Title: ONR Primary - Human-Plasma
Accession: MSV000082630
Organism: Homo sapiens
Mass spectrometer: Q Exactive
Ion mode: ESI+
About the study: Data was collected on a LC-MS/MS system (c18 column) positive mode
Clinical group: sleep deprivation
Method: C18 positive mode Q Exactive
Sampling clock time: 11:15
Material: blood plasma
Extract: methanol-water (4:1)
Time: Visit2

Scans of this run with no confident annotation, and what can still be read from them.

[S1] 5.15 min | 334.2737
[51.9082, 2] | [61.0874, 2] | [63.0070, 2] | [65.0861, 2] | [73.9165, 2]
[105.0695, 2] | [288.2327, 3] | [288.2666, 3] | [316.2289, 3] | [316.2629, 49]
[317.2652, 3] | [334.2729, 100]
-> Ion formula C21H36NO2+; adduct and structure open. This scan alone may not settle the call.
Chance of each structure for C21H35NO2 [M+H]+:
Preubetain H, CC(O)CCCCCCCC1CC(O)C(Cc2ccccc2)N1C 0.06
CC(O)C1CCC2C3CCC4N(C)C(=O)CCC4(C)C3CCC12C 0.04
Preubetain I, CCC(O)CCCCCCC1CC(O)C(Cc2ccccc2)N1C 0.03
none of these 0.87

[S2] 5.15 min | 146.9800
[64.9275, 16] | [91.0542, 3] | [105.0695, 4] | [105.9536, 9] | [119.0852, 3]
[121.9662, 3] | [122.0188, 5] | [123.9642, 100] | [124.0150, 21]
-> Reads as inorganic or metal-containing ion. This scan alone may not settle the call.

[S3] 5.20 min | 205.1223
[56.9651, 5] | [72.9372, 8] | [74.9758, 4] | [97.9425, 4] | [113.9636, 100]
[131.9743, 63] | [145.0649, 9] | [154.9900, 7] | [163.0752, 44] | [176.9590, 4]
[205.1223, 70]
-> Reads as inorganic or metal-containing ion. This scan alone may not settle the call.

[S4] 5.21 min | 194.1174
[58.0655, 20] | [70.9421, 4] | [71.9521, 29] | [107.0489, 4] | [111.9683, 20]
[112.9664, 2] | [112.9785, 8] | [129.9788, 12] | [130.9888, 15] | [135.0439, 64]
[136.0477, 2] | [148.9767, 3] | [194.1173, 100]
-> Ion C11H16NO2+, likely [M]+ of C11H16NO2; structure open.
Chance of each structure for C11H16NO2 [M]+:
(4-carboxyphenyl)methyl-trimethylazanium, C[N+](C)(C)Cc1ccc(C(=O)O)cc1 0.48
(3-carboxyphenyl)methyl-trimethylazanium, C[N+](C)(C)Cc1cccc(C(=O)O)c1 0.03
none of these 0.49

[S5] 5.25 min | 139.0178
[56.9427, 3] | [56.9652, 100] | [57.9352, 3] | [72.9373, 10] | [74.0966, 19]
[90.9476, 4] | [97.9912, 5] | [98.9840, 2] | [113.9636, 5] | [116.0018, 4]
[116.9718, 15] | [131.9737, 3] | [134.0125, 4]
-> Reads as inorganic or metal-containing ion.

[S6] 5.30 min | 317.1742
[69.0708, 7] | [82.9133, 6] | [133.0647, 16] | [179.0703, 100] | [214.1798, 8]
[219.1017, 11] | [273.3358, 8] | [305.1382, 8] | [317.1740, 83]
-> Peaks explained: 179.0703 C10H11O3+, 133.0647 C9H9O+. Ion formula probably C19H25O4+.
Chance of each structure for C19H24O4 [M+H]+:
7-(2,3-diacetylphenoxy)-2,6-dimethylhept-1-en-3-one, C=C(C)C(=O)CCC(C)COc1cccc(C(C)=O)c1C(C)=O 0.16
CCCc1cc2c(c(O)c1C(=O)O)C1C=CCCC1C(C)(C)O2 0.06
COc1cc2c(c3c1CC(C)C(C)(CCC(C)=O)C3)COC2=O 0.04
none of these 0.74

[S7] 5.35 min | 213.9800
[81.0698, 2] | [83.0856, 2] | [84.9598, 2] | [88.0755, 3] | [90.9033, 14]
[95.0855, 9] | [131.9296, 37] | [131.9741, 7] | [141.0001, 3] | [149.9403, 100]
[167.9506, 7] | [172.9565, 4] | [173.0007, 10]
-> Reads as inorganic or metal-containing ion.

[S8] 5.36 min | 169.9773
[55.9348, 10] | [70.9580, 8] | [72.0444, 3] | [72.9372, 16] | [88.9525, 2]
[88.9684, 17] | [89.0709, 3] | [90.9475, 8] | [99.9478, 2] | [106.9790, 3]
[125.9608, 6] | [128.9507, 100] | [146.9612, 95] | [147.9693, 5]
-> Reads as inorganic or metal-containing ion.

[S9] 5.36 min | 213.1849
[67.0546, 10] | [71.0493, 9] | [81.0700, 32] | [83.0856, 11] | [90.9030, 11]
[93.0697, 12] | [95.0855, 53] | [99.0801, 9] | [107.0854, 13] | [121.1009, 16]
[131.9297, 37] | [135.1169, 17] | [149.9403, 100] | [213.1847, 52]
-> Fragments: 135.1169 C10H15+, 107.0854 C8H11+, 95.0855 C7H11+, 93.0697 C7H9+, 83.0856 C6H11+, 81.0700 C6H9+. Ion C13H25O2+, likely [M+H]+ of C13H24O2; structure open.

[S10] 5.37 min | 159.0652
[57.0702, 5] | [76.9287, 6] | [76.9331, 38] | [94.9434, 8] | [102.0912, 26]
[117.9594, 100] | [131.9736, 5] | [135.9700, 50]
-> Reads as inorganic or metal-containing ion.

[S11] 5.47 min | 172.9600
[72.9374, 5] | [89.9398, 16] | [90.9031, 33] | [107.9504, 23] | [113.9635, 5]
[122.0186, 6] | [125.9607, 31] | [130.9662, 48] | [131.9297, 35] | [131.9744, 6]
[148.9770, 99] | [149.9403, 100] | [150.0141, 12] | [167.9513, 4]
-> Reads as inorganic or metal-containing ion.

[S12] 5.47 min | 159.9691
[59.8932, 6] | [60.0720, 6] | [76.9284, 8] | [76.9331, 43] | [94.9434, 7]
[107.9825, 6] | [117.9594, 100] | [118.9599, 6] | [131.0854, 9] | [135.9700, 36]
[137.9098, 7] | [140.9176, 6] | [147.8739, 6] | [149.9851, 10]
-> Reads as inorganic or metal-containing ion.

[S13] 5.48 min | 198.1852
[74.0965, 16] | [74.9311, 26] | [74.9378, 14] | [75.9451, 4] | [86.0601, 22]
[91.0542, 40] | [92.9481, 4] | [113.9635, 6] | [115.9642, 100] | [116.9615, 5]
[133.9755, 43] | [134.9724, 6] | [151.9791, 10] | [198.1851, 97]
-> Ion formula C12H24NO+; adduct and structure open. This scan alone may not settle the call. Much of the strong signal is not assigned to this ion.

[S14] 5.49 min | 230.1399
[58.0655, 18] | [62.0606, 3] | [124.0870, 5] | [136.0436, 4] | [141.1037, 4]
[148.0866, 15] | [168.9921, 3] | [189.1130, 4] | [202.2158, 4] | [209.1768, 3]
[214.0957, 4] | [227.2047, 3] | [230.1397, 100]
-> Ion C12H16N5+, likely [M+H]+ of C12H15N5; structure open. This scan alone may not settle the call.

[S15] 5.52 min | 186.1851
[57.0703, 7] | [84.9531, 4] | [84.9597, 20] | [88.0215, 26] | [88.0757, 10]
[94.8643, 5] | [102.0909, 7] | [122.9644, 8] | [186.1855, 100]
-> Ion formula C11H24NO+; adduct and structure open.

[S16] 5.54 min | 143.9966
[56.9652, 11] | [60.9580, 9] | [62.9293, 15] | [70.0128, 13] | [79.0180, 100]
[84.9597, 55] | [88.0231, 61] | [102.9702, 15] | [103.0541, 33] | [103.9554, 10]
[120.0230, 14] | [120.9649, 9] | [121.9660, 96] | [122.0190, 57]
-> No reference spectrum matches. No formula scored well. Small ions: 79.0180 C5H3O+.

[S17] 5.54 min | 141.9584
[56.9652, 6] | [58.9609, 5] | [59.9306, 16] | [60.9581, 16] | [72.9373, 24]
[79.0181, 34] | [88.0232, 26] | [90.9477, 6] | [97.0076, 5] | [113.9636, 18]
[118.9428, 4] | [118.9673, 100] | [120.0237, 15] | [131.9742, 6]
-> Reads as inorganic or metal-containing ion.

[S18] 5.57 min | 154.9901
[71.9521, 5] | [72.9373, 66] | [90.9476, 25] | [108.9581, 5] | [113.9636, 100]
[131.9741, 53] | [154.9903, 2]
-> Reads as inorganic or metal-containing ion.

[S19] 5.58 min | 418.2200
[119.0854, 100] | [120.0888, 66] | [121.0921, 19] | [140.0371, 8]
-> Ion C23H32NO6+, likely [M+NH4]+ of C23H28O6; structure open. This scan alone may not settle the call.
Chance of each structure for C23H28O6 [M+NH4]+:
CC(=O)OCC(O)COc1ccc(C(C)(C)c2ccc(OCC3CO3)cc2)cc1 0.33
CC(=O)OC(CO)COc1ccc(C(C)(C)c2ccc(OCC3CO3)cc2)cc1 (in silico) 0.03
none of these 0.64

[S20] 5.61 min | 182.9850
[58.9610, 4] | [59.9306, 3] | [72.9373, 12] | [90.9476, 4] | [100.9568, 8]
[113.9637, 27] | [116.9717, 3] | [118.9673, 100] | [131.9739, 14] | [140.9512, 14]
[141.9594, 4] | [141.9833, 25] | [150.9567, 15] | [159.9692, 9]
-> Reads as inorganic or metal-containing ion.

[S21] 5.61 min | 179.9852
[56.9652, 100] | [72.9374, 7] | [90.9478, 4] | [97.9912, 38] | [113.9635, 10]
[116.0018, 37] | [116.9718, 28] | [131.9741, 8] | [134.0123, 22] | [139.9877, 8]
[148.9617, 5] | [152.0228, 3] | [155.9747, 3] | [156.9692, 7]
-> Reads as inorganic or metal-containing ion.

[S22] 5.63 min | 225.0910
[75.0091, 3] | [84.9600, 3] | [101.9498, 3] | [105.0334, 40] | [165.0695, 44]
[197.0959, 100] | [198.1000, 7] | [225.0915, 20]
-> [M+H-H2O]+ of C15H14O3; best candidate, uncertain: methyl 2-hydroxy-2,2-diphenylacetate, COC(=O)C(O)(c1ccccc1)c1ccccc1.
Chance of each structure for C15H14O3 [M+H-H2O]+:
methyl 2-hydroxy-2,2-diphenylacetate, COC(=O)C(O)(c1ccccc1)c1ccccc1 0.68
none of these 0.32

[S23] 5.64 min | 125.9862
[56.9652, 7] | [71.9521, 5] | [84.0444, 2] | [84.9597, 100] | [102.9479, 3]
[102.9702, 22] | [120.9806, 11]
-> Probably not a sample metabolite as such: calcium adduct ion, CaC3H4NO2+.

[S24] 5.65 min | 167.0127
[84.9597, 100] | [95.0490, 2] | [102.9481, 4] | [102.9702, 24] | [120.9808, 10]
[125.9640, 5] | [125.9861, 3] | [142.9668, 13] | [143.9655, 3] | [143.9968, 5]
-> Reads as inorganic or metal-containing ion.

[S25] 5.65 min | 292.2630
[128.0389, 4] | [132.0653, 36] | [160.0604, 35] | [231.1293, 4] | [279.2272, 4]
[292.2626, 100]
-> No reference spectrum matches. No formula scored well.

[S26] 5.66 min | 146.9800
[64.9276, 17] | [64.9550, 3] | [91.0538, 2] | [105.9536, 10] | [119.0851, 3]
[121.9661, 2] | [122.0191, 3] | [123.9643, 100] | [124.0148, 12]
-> Reads as inorganic or metal-containing ion. This scan alone may not settle the call.

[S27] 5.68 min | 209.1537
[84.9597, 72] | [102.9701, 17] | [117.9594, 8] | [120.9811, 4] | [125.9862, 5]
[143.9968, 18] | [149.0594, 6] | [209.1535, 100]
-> Ion formula probably C13H21O2+. This scan alone may not settle the call. Much of the strong signal is not assigned to this ion.

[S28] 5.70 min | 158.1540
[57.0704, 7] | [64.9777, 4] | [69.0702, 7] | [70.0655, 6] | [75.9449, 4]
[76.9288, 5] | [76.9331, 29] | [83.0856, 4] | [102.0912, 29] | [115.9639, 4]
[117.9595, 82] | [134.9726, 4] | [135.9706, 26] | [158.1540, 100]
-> Ion C9H20NO+, likely [M+H]+ of C9H19NO; structure open.

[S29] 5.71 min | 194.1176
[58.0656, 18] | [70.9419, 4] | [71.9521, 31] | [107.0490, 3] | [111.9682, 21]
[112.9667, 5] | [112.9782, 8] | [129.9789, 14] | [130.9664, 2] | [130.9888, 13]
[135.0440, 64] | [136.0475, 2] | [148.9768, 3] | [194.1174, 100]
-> Peaks explained: 135.0440 C8H7O2+, 107.0490 C7H7O+, 58.0656 C3H8N+. Ion C11H16NO2+, likely [M]+ of C11H16NO2; structure open.
